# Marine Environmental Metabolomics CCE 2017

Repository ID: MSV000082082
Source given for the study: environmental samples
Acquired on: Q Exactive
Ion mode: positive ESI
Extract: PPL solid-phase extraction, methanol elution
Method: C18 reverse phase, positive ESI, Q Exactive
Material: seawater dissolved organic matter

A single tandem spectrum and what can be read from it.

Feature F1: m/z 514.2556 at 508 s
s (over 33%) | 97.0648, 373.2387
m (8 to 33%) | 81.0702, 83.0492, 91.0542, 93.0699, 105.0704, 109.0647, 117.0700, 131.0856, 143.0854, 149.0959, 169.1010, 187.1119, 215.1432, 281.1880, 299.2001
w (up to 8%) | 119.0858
Small ions: 169.1010 C13H13+, 149.0959 C10H13O+, 143.0854 C11H11+, 131.0856 C10H11+, 119.0858 C9H11+, 117.0700 C9H9+, 109.0647 C7H9O+, 105.0704 C8H9+, 97.0648 C6H9O+, 93.0699 C7H9+, 91.0542 C7H7+, 83.0492 C5H7O+, 81.0702 C6H9+. Often a marker: 91.0542 (benzyl or tropylium); isomers are possible. No formula scored well. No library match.
